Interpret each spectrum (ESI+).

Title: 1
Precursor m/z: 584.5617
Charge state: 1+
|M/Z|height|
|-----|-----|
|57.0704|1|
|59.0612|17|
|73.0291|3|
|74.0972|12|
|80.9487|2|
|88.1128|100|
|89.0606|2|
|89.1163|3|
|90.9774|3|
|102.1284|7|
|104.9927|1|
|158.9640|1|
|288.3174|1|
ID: Low-mass fragments fit 102.1284 C6H16N+, 88.1128 C5H14N+, 74.0972 C4H12N+. Tentative formulas, best first: C36H74NO4+ (63% of fragment height). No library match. Eluted at 957 s.

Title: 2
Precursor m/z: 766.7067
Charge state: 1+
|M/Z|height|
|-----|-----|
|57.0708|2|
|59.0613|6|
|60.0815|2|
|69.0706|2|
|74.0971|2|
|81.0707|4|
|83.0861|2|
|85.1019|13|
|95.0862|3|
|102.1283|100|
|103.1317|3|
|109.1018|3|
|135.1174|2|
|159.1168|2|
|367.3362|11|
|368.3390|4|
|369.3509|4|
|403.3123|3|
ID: Low-mass fragments fit 102.1283 C6H16N+, 85.1019 C6H13+, 59.0613 C2H7N2+. No formula scored well. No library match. Eluted at 736 s.

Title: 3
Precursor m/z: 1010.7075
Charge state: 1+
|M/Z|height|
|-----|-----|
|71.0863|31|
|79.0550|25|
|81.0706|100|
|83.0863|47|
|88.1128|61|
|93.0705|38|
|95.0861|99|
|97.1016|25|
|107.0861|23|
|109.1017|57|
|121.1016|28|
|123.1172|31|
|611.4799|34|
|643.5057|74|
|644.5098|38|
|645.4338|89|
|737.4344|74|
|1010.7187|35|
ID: Low-mass fragments fit 123.1172 C9H15+, 121.1016 C9H13+, 109.1017 C8H13+, 107.0861 C8H11+, 97.1016 C7H13+, 95.0861 C7H11+, 93.0705 C7H9+, 88.1128 C5H14N+, 83.0863 C6H11+, 81.0706 C6H9+, 79.0550 C6H7+, 71.0863 C5H11+. No formula scored well. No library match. Eluted at 743 s.

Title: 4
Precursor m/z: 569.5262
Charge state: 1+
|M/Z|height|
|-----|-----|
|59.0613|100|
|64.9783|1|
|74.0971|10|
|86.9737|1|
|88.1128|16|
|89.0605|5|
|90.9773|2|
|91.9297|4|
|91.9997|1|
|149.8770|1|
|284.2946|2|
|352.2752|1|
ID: Best ion formula, uncertain: C34H69N2O4+. Another ion of the same compound would help confirm this. Eluted at 991 s.
Annotated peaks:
59.0613 C2H7N2+
74.0971 C4H12N+
88.1128 C5H14N+

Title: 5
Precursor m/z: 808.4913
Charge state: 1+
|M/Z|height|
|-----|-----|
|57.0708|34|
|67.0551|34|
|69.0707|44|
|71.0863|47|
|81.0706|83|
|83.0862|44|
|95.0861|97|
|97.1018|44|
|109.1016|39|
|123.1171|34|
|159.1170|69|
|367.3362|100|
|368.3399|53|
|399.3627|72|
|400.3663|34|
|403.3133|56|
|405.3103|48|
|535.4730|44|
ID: Low-mass fragments fit 159.1170 C12H15+, 123.1171 C9H15+, 109.1016 C8H13+, 97.1018 C7H13+, 95.0861 C7H11+, 83.0862 C6H11+, 81.0706 C6H9+, 71.0863 C5H11+, 69.0707 C5H9+, 67.0551 C5H7+, 57.0708 C4H9+. No formula scored well. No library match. Eluted at 776 s.

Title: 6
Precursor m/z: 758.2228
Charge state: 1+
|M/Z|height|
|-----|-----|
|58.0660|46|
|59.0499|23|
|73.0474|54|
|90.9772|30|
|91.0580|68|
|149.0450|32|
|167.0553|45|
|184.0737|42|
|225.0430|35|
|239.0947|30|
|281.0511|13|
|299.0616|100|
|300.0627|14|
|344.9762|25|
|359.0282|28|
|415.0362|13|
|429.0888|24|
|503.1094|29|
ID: Low-mass fragments fit 59.0499 C3H7O+, 58.0660 C3H8N+. No formula scored well. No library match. Eluted at 1006 s.

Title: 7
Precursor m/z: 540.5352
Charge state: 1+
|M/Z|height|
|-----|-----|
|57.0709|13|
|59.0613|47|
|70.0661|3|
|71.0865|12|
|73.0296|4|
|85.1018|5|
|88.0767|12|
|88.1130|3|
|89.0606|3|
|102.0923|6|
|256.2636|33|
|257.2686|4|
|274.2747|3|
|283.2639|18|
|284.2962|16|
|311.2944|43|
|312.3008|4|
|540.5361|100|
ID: The ion is C34H70NO3+. Eluted at 959 s.
Annotated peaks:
57.0709 C4H9+
71.0865 C5H11+
73.0296 C3H5O2+
85.1018 C6H13+
256.2636 C16H34NO+
274.2747 C16H36NO2+
283.2639 C18H35O2+
284.2962 C18H38NO+
311.2944 C20H39O2+
540.5361 C34H70NO3+ (precursor)

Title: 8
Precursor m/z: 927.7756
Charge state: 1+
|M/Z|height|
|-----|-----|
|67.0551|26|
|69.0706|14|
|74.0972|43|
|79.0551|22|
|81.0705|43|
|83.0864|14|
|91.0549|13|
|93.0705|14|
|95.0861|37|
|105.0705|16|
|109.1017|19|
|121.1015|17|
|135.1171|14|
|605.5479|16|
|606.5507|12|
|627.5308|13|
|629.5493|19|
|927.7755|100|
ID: Best ion formula, uncertain: C57H108KO6+. Eluted at 827 s.
Annotated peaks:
67.0551 C5H7+
69.0706 C5H9+
79.0551 C6H7+
81.0705 C6H9+
83.0864 C6H11+
91.0549 C7H7+
93.0705 C7H9+
95.0861 C7H11+
105.0705 C8H9+
109.1017 C8H13+
121.1015 C9H13+
135.1171 C10H15+
605.5479 C41H74K+
606.5507 C41H75K+•
629.5493 C41H73O4+
927.7755 C57H108KO6+ (precursor)

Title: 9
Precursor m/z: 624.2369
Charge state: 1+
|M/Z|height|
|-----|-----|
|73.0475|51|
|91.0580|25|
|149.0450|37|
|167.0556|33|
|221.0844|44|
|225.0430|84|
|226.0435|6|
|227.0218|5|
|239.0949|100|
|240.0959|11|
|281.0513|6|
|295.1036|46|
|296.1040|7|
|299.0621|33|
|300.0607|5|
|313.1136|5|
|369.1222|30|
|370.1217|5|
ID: Reads as siloxane background ion. Eluted at 636 s.

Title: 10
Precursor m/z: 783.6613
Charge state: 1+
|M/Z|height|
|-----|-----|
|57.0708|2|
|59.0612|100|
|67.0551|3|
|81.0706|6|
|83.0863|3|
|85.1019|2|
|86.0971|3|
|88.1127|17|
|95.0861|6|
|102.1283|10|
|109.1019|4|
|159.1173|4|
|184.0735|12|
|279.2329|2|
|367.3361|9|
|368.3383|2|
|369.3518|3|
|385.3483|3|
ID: Low-mass fragments fit 102.1283 C6H16N+, 95.0861 C7H11+, 88.1127 C5H14N+, 81.0706 C6H9+, 59.0612 C2H7N2+. No formula scored well. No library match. Eluted at 675 s.

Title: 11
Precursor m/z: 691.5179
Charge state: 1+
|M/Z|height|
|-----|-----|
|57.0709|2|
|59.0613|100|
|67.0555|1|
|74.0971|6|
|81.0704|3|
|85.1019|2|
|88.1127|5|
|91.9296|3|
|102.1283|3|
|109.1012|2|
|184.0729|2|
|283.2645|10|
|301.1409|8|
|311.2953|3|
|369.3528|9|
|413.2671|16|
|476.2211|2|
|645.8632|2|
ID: Low-mass fragments fit 88.1127 C5H14N+, 74.0971 C4H12N+, 59.0613 C2H7N2+. No formula scored well. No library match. Eluted at 640 s.

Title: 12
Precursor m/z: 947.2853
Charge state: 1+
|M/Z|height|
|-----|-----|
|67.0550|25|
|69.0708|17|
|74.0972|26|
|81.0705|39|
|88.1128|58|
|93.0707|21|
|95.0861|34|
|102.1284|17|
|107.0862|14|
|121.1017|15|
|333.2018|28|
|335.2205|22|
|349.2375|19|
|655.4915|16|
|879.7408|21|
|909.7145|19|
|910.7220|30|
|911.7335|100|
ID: Low-mass fragments fit 121.1017 C9H13+, 107.0862 C8H11+, 102.1284 C6H16N+, 95.0861 C7H11+, 93.0707 C7H9+, 88.1128 C5H14N+, 81.0705 C6H9+, 74.0972 C4H12N+, 69.0708 C5H9+, 67.0550 C5H7+. No formula scored well. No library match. Eluted at 689 s.

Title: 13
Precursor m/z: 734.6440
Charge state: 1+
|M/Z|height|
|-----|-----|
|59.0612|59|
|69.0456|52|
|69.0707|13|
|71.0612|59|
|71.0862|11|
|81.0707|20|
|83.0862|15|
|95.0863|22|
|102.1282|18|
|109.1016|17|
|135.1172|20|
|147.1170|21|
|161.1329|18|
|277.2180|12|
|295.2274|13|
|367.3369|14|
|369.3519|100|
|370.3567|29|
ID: C49H84NO3+; most likely C49H80O3 as [M+NH4]+. No structure assigned. This scan alone may not settle the call. Eluted at 708 s.
Chance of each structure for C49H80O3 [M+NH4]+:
CCCCCc1oc(C=CCCCCCCCCC(=O)OC2CCC3(C)C(=CCC4C3CCC3(C)C(C(C)CCCC(C)C)CCC43)C2)c(C)c1C, p=18%
something else, p=82%
Annotated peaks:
69.0707 C5H9+
71.0862 C5H11+
81.0707 C6H9+
83.0862 C6H11+
95.0863 C7H11+
109.1016 C8H13+
135.1172 C10H15+
147.1170 C11H15+
161.1329 C12H17+
277.2180 C18H29O2+
295.2274 C18H31O3+
367.3369 C27H43+
369.3519 C27H45+

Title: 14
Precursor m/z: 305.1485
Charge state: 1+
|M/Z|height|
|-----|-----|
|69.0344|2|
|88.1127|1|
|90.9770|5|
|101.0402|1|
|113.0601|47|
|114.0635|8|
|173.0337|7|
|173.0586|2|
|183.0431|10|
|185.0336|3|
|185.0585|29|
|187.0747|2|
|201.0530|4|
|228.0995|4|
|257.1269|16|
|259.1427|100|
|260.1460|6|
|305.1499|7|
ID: Tentative formulas, best first: C12H27NaO5P+ (63% of fragment height). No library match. Eluted at 1045 s.

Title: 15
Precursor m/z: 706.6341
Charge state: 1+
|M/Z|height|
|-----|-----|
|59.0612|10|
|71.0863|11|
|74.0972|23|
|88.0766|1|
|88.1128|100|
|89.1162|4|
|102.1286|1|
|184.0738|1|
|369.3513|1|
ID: Low-mass fragments fit 88.1128 C5H14N+, 74.0972 C4H12N+, 71.0863 C5H11+, 59.0612 C2H7N2+. No formula scored well. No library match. Eluted at 638 s.

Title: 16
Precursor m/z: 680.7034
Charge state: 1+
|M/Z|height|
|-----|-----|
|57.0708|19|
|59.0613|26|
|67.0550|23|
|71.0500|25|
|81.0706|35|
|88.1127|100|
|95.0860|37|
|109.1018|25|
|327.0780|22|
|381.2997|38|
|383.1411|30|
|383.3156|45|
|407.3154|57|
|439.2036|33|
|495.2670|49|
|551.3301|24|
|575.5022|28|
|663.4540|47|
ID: Low-mass fragments fit 109.1018 C8H13+, 95.0860 C7H11+, 88.1127 C5H14N+, 81.0706 C6H9+, 71.0500 C4H7O+, 67.0550 C5H7+, 59.0613 C2H7N2+, 57.0708 C4H9+. No formula scored well. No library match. Eluted at 675 s.

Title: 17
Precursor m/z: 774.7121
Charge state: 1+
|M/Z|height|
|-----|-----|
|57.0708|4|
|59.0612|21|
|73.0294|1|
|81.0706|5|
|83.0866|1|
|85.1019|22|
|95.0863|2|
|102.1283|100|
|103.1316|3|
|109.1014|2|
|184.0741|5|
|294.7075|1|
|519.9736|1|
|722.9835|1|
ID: Low-mass fragments fit 102.1283 C6H16N+, 85.1019 C6H13+, 59.0612 C2H7N2+. No formula scored well. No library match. Eluted at 787 s.

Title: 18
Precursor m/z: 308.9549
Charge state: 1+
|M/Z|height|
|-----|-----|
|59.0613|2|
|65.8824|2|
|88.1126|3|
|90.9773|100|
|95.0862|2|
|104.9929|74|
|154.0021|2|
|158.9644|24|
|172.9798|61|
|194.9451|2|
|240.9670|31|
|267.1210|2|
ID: Reads as inorganic or metal-containing ion. Eluted at 999 s.

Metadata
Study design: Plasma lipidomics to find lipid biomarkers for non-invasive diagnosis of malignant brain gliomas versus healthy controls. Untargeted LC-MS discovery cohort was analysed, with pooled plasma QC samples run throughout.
Run type: pooled QC
Title: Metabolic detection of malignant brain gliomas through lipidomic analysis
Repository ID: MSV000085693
